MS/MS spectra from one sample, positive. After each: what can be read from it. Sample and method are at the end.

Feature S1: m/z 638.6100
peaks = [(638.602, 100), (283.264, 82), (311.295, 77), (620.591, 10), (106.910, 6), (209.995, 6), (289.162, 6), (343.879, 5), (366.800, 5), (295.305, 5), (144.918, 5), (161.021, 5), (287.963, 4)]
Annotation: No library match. Candidate ion formulas, none certain: C40H80NO4+ 0.58. Assuming C40H80NO4+: fragments: 311.295 C20H39O2+, 283.264 C18H35O2+. RT = 3799 s

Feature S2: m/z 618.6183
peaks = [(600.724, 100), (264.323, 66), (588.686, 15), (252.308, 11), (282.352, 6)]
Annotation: The ion is C41H80NO2+. This scan alone may not settle the call. Some main peaks are unassigned, so the spectrum may be mixed. RT = 3905 s

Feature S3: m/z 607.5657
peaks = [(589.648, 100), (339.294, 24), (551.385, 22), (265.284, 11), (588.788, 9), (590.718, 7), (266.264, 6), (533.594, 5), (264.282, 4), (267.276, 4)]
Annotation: Best ion formula, uncertain: C39H75O4+. This scan alone may not settle the call. RT = 3873 s

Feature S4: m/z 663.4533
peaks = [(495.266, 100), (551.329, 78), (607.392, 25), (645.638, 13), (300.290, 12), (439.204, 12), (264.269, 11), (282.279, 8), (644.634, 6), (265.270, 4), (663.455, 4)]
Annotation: Likely Tris(2,4-di-tert-butylphenyl)phosphate, CC(C)(C)c1ccc(OP(=O)(Oc2ccc(C(C)(C)C)cc2C(C)(C)C)Oc2ccc(C(C)(C)C)cc2C(C)(C)C)c(C(C)(C)C)c1 (C42H63O4P, [M+H]+). Likely class: Organic phosphoric acids and derivatives. RT = 3869 s.
Possible structures for C42H63O4P [M+H]+ (probability): 0.78 Tris(2,4-di-tert-butylphenyl)phosphate, CC(C)(C)c1ccc(OP(=O)(Oc2ccc(C(C)(C)C)cc2C(C)(C)C)Oc2ccc(C(C)(C)C)cc2C(C)(C)C)c(C(C)(C)C)c1; 0.04 tris(3,5-ditert-butylphenyl) phosphate, CC(C)(C)c1cc(OP(=O)(Oc2cc(C(C)(C)C)cc(C(C)(C)C)c2)Oc2cc(C(C)(C)C)cc(C(C)(C)C)c2)cc(C(C)(C)C)c1; 0.18 not listed
Peak assignments: 663.455 C42H64O4P+ precursor; 607.392 C38H56O4P+; 551.329 C34H48O4P+; 495.266 C30H40O4P+; 439.204 C26H32O4P+

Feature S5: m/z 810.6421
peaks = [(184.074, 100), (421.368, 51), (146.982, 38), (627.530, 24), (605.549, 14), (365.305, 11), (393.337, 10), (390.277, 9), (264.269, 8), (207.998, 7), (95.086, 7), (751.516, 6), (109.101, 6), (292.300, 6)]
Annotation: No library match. Formula: undetermined. Small ions: 109.101 C8H13+, 95.086 C7H11+. RT = 3872 s

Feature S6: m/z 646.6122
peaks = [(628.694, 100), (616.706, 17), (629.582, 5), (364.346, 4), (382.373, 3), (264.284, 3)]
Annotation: The ion is C42H80NO3+. This scan alone may not settle the call. Some main peaks are unassigned, so the spectrum may be mixed. RT = 3837 s

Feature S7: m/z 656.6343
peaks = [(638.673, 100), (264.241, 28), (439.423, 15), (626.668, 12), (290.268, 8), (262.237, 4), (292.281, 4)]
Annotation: Best ion formula, uncertain: C44H82NO2+. This scan alone may not settle the call. Some main peaks are unassigned, so the spectrum may be mixed. RT = 3883 s

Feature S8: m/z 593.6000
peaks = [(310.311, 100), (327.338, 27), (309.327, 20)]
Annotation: Likely CCCCCCCCCCCCCCCCCC(=O)NCCNC(=O)CCCCCCCCCCCCCCCCC or a close isomer (C38H76N2O2, [M+H]+). Likely class: Fatty Acyls. RT = 3801 s.
Possible structures for C38H76N2O2 [M+H]+ (probability): 0.75 CCCCCCCCCCCCCCCCCC(=O)NCCNC(=O)CCCCCCCCCCCCCCCCC; 0.25 not listed
Peak assignments: 327.338 C20H43N2O+; 310.311 C20H40NO+; 309.327 C20H41N2+

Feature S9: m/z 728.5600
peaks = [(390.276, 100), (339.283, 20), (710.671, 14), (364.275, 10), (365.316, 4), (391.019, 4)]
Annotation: Best ion formula, uncertain: C41H79NO7P+. Likely class: Glycerophospholipids. RT = 3834 s.
Peak assignments: 390.276 C20H41NO4P+

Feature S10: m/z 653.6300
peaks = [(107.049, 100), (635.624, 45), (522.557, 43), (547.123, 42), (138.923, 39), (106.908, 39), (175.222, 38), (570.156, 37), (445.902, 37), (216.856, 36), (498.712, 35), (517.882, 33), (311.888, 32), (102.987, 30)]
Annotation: Likely inorganic or metal-containing ion. RT = 3859 s

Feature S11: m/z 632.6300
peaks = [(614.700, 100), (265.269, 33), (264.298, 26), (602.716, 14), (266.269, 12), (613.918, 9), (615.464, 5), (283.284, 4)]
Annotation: The ion is C42H82NO2+. This scan alone may not settle the call. Some main peaks are unassigned, so the spectrum may be mixed. RT = 3852 s

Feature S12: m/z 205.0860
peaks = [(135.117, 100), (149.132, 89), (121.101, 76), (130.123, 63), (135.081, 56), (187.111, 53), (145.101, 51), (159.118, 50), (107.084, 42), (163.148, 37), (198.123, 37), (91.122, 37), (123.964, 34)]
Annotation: Best ion formula, uncertain: C12H13O3+. This spectrum alone may not be enough to confirm it. RT = 3826 s

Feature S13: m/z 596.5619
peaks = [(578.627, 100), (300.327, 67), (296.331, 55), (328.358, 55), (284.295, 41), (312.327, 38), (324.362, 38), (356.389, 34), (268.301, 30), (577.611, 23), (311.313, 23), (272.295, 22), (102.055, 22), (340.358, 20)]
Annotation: Best ion formula, uncertain: C37H74NO4+. RT = 3847 s.
Peak assignments: 356.389 C23H50NO+; 340.358 C22H46NO+; 328.358 C21H46NO+; 324.362 C22H46N+; 312.327 C20H42NO+; 300.327 C19H42NO+; 296.331 C20H42N+; 284.295 C18H38NO+; 272.295 C17H38NO+; 268.301 C18H38N+; 102.055 C4H8NO2+

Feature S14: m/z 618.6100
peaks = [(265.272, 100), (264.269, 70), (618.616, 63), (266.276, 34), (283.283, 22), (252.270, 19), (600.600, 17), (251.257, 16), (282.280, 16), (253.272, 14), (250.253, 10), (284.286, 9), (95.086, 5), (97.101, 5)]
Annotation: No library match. Formula: undetermined. Mass differences fit H2O to 600.600. Small ions: 95.086 C7H11+. RT = 3813 s

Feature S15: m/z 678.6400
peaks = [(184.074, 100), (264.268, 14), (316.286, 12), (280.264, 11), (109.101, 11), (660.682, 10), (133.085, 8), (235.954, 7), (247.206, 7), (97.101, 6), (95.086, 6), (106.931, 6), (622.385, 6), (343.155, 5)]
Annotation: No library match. Formula: undetermined. Small ions: 109.101 C8H13+, 97.101 C7H13+, 95.086 C7H11+. RT = 3866 s

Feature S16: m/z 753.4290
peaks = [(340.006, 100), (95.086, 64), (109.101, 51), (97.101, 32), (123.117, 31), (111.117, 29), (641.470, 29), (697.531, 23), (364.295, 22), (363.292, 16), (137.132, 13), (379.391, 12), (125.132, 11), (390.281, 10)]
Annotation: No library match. Formula: undetermined. Small ions: 137.132 C10H17+, 125.132 C9H17+, 123.117 C9H15+, 111.117 C8H15+, 109.101 C8H13+, 97.101 C7H13+, 95.086 C7H11+. RT = 3871 s

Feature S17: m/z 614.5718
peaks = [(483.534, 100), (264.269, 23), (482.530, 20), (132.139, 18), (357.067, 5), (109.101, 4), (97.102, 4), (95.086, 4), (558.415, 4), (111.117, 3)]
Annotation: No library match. Formula: undetermined. Mass differences fit C5H8O4 to 482.530. Small ions: 132.139 C7H18NO+. RT = 3839 s

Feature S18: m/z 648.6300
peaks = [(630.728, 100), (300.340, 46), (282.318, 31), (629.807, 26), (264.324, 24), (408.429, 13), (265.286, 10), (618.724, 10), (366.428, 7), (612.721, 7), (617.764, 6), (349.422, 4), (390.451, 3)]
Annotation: The ion is C42H82NO3+. This scan alone may not settle the call. RT = 3793 s

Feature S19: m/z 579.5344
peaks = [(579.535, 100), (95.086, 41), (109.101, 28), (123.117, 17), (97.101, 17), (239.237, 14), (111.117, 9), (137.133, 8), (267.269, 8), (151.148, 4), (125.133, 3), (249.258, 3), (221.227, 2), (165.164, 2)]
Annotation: Best ion formula, uncertain: C37H71O4+. RT = 3837 s.
Peak assignments: 579.535 C37H71O4+ precursor; 267.269 C18H35O+; 249.258 C18H33+; 239.237 C16H31O+; 221.227 C16H29+; 165.164 C12H21+; 151.148 C11H19+; 137.133 C10H17+; 125.133 C9H17+; 123.117 C9H15+; 111.117 C8H15+; 109.101 C8H13+; 97.101 C7H13+; 95.086 C7H11+

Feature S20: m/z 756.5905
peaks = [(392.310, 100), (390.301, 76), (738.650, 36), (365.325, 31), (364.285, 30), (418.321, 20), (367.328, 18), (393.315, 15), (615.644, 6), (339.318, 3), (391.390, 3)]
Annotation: C43H83NO7P+; most likely C43H82NO7P as [M+H]+. No structure assigned. RT = 3789 s.
Peak assignments: 390.301 C24H40NO3+; 364.285 C22H38NO3+

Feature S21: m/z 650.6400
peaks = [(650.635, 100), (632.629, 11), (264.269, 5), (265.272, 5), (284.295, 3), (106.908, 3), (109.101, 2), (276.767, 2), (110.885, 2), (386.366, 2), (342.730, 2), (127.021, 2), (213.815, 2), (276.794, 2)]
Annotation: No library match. Formula: undetermined. Mass differences fit H2O to 632.629. Small ions: 109.101 C8H13+. RT = 3855 s

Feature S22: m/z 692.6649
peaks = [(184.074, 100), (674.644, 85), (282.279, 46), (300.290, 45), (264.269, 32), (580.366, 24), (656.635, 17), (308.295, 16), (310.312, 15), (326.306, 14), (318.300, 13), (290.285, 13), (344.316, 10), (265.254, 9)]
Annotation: Likely inorganic or metal-containing ion. This scan alone may not settle the call. RT = 3807 s

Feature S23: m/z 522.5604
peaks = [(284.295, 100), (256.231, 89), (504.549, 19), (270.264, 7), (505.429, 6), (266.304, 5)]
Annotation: Best ion formula, uncertain: C35H72NO+. RT = 3888 s.
Possible structures for C35H71NO [M+H]+ (probability): 0.20 N-heptadecyloctadecanamide, CCCCCCCCCCCCCCCCCNC(=O)CCCCCCCCCCCCCCCCC; 0.80 not listed
Peak assignments: 504.549 C35H70N+; 284.295 C18H38NO+

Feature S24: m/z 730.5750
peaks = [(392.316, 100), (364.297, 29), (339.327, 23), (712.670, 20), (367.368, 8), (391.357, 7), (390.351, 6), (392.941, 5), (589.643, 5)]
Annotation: The ion is C41H81NO7P+. This scan alone may not settle the call. RT = 3837 s.
Peak assignments: 392.316 C24H42NO3+; 391.357 C26H47O2+; 364.297 C19H43NO3P+; 339.327 C22H43O2+

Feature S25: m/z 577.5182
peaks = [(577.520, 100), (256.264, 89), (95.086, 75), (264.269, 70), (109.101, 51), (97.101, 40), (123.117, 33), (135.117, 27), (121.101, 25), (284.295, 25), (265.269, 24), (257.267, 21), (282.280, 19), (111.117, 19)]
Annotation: The ion is C37H69O4+. Likely class: Glycerolipids. RT = 3823 s.
Peak assignments: 577.520 C37H69O4+ precursor; 135.117 C10H15+; 123.117 C9H15+; 121.101 C9H13+; 111.117 C8H15+; 109.101 C8H13+; 97.101 C7H13+; 95.086 C7H11+

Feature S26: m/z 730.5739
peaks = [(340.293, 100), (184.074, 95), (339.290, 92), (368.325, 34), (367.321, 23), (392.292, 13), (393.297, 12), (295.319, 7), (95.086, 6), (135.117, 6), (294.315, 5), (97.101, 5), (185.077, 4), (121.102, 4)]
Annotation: The ion is C41H81NO7P+. Likely class: Glycerophospholipids. RT = 3812 s.
Peak assignments: 392.292 C20H43NO4P+; 367.321 C23H43O3+; 339.290 C21H39O3+; 294.315 C20H40N+; 184.074 C5H15NO4P+; 135.117 C10H15+; 121.102 C9H13+; 97.101 C7H13+; 95.086 C7H11+

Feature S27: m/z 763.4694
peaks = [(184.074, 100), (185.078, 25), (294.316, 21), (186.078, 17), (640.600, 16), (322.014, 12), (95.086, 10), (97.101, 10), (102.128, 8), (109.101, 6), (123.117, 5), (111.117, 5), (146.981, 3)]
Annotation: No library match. Formula: undetermined. Small ions: 123.117 C9H15+, 109.101 C8H13+, 102.128 C6H16N+, 97.101 C7H13+, 95.086 C7H11+. RT = 3844 s

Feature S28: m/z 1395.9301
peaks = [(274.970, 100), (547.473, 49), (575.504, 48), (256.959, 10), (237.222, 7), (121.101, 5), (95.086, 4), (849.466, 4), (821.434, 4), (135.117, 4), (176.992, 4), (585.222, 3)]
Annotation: C75H138NaO17P2+; most likely C75H138O17P2 as [M+Na]+. No structure assigned. Likely class: Glycerophospholipids. RT = 3895 s.
Peak assignments: 274.970 C3H10NaO9P2+; 256.959 C3H8NaO8P2+; 237.222 C16H29O+; 135.117 C10H15+; 121.101 C9H13+; 95.086 C7H11+

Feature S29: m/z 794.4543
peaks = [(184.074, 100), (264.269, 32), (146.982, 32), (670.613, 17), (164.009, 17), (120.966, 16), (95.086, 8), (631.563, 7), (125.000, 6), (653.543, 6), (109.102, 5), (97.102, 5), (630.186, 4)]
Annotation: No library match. Formula: undetermined. Small ions: 109.102 C8H13+, 97.102 C7H13+, 95.086 C7H11+. RT = 3877 s

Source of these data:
Sample origin: Homo sapiens
Mass spectrometer: LTQ Orbitrap Velos
Preparation in this study: MPLEx chloroform/methanol extraction of cells; lipid (organic) phase dried and analysed by reversed-phase LC-MS/MS on LTQ Orbitrap Velos, positive mode, HSS T3 column.
Run details: treatment: mock infection; time: 0 h; material: primary human airway epithelial cells; method: lipidomics, positive mode, LC-MS/MS, LTQ Orbitrap Velos; extract: MPLEx chloroform/methanol, lipid phase
Project: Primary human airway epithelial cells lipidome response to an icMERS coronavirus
